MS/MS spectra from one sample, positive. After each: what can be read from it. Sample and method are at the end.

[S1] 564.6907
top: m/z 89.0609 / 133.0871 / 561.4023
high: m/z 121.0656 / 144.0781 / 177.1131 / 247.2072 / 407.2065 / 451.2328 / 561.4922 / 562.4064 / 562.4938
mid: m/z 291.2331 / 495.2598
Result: Fragments with one fitting formula: 89.0609 C4H9O2+. Possible markers: 89.0609 (polyethylene glycol unit). Retention time: 415 s.

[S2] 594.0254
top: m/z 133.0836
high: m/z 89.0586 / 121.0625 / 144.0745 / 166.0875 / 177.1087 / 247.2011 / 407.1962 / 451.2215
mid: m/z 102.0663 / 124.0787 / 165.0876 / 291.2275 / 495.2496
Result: Fragments with one fitting formula: 89.0586 C4H9O2+. Possible markers: 89.0586 (polyethylene glycol unit). Retention time: 413 s.

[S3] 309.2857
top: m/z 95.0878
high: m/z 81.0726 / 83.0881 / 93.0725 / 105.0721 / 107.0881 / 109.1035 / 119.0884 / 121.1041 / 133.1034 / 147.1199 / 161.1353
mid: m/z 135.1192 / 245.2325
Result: No annotation. Retention time: 486 s.

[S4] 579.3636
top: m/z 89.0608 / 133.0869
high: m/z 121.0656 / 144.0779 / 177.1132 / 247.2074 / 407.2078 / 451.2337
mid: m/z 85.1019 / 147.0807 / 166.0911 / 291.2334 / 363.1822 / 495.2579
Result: Fragments with one fitting formula: 89.0608 C4H9O2+, 85.1019 C6H13+. Possible markers: 89.0608 (polyethylene glycol unit). Retention time: 415 s.

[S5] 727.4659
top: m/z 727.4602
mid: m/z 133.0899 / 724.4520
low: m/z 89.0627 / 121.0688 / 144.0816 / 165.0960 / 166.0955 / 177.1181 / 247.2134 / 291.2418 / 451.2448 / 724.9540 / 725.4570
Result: Best ion formula, uncertain: C37H68NaO12+. Another ion of the same compound would help confirm this. Retention time: 419 s.

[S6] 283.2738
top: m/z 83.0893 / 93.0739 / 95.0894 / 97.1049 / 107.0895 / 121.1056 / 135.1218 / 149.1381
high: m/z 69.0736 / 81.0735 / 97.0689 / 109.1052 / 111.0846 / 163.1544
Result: Unassigned. Retention time: 431 s.

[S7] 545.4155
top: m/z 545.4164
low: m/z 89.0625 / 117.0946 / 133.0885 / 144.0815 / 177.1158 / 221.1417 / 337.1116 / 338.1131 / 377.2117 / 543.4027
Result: Best ion formula, uncertain: C32H58NaO5+. Another ion of the same compound would help confirm this. Retention time: 471 s.

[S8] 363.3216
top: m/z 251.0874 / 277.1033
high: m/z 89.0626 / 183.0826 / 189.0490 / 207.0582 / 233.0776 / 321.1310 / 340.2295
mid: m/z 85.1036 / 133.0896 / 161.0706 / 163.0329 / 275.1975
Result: Best ion formula, uncertain: C22H44NaO2+. Another ion of the same compound would help confirm this. Retention time: 445 s.

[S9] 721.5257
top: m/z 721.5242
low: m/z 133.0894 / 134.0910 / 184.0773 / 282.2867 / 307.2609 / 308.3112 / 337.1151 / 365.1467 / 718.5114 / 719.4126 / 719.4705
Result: Best ion formula, uncertain: C40H74NaO9+. Another ion of the same compound would help confirm this. Retention time: 480 s.

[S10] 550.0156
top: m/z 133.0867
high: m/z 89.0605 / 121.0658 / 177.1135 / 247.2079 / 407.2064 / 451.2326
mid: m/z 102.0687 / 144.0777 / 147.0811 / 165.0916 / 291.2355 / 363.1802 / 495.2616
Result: Fragments with one fitting formula: 89.0605 C4H9O2+. Possible markers: 89.0605 (polyethylene glycol unit). Retention time: 415 s.

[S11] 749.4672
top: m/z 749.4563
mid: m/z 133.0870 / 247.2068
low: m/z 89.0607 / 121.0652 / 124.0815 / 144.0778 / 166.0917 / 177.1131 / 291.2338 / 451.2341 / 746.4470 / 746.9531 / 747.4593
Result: Fragments with one fitting formula: 89.0607 C4H9O2+. Possible markers: 89.0607 (polyethylene glycol unit). Retention time: 416 s.

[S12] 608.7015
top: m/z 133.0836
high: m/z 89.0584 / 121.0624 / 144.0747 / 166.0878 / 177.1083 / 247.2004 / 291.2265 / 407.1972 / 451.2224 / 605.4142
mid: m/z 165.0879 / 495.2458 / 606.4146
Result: Fragments with one fitting formula: 89.0584 C4H9O2+. Possible markers: 89.0584 (polyethylene glycol unit). Retention time: 413 s.

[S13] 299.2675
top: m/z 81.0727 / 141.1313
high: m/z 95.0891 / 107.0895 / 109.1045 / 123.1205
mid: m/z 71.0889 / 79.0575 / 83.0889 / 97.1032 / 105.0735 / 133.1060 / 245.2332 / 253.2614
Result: Mass differences fit CH2O2 to 253.2614. Retention time: 442 s.

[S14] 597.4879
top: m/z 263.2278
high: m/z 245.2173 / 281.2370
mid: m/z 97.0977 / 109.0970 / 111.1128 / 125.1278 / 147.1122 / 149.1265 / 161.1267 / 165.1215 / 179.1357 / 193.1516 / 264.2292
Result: Fragments with one fitting formula: 147.1122 C6H15N2O2+. Retention time: 409 s.

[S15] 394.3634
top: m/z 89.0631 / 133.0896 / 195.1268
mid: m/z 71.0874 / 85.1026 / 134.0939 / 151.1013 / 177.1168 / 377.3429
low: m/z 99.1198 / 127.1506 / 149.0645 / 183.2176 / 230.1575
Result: Fragments with one fitting formula: 85.1026 C6H13+, 71.0874 C5H11+. Retention time: 453 s.

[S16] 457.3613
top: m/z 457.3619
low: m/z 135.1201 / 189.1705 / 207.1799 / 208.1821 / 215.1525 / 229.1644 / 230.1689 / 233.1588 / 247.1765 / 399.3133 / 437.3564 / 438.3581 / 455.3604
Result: Mass differences fit HF to 437.3564. Retention time: 457 s.

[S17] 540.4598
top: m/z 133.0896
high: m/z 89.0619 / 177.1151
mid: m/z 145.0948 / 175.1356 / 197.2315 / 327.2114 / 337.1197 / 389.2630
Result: Best ion formula, uncertain: C32H62NO5+. A better scan would help confirm this. Retention time: 473 s.

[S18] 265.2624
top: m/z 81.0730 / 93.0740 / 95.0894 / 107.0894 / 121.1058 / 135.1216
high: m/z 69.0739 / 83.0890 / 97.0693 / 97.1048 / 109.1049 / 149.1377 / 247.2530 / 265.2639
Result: Best ion formula, uncertain: C17H33N2+. Some main peaks are unassigned, so the spectrum may be mixed. Retention time: 431 s.

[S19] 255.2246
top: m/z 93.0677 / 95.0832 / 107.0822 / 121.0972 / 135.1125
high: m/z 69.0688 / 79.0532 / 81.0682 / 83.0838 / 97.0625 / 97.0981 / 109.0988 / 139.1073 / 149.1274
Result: Unassigned. Retention time: 387 s.

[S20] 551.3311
top: m/z 551.3311 [precursor]
mid: m/z 449.2592 / 477.2542 [C29H34FN2O3+ (C4H10O lost)]
low: m/z 133.0881 / 151.1160 / 338.1154 / 421.1936 [C25H26FN2O3+ (C8H18O lost)] / 451.2743 / 478.2567 / 479.2650 / 495.2636 [C29H36FN2O4+ (C4H8 lost)] / 549.3170 / 549.3787
Result: Likely formula C33H43FN2O4 ([M+H]+, ion C33H44FN2O4+). A better scan would help confirm this. Retention time: 506 s.
Possible structures for C33H43FN2O4 [M+H]+ (probability): Cc1nc2c(cc(C3CCC(C)(C)CC3)n2C)c(-c2cc(F)c3c(c2C)CCCO3)c1C(OC(C)(C)C)C(=O)O (0.27) | none of these (0.73)

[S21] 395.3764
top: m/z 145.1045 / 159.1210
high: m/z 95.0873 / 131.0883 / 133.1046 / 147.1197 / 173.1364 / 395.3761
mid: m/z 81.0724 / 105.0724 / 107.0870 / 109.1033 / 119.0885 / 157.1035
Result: Fragments with one fitting formula: 107.0870 C8H11+, 95.0873 C7H11+. Retention time: 474 s.

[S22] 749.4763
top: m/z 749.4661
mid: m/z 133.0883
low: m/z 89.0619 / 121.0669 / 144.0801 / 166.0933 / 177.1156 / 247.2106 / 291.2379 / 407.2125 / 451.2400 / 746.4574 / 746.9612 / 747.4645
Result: No annotation. Retention time: 416 s.

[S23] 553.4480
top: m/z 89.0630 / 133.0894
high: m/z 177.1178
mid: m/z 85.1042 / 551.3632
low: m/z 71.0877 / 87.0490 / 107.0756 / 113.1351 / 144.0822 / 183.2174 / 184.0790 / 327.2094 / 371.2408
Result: Best ion formula, uncertain: C28H61N2O8+. Another ion of the same compound would help confirm this. Some main peaks are unassigned, so the spectrum may be mixed. Retention time: 439 s.

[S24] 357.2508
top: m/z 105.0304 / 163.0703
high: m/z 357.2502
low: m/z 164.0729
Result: Ranked ion formulas (unconfirmed): C17H33N4O4+ (73% of fragment height). Retention time: 396 s.

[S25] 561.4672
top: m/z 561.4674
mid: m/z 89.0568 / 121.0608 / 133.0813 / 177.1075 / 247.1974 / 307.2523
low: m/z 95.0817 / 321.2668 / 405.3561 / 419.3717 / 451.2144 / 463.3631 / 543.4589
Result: Mass differences fit H2O to 543.4589. Retention time: 412 s.

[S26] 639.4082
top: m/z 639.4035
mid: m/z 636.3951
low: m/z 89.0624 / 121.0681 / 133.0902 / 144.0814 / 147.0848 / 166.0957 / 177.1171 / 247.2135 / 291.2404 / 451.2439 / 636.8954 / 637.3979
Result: Best ion formula, uncertain: C33H60NaO10+. A better scan would help confirm this. Retention time: 421 s.

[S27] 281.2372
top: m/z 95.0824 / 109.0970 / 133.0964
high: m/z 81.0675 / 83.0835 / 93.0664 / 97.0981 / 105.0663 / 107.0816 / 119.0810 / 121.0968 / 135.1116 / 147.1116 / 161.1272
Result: No annotation. Retention time: 408 s.

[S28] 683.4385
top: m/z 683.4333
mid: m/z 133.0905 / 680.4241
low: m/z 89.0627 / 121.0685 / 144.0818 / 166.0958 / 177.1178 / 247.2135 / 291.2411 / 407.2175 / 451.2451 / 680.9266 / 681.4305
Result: Best ion formula, uncertain: C35H64NaO11+. A better scan would help confirm this. Retention time: 420 s.

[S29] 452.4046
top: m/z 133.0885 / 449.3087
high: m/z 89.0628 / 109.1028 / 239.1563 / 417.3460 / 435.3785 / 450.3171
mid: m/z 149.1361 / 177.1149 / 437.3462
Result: Mass differences fit NH3 to 435.3785. Fragments with one fitting formula: 109.1028 C8H13+. Retention time: 488 s.

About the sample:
Organism or sample type: Homo sapiens
MS platform: maXis
Study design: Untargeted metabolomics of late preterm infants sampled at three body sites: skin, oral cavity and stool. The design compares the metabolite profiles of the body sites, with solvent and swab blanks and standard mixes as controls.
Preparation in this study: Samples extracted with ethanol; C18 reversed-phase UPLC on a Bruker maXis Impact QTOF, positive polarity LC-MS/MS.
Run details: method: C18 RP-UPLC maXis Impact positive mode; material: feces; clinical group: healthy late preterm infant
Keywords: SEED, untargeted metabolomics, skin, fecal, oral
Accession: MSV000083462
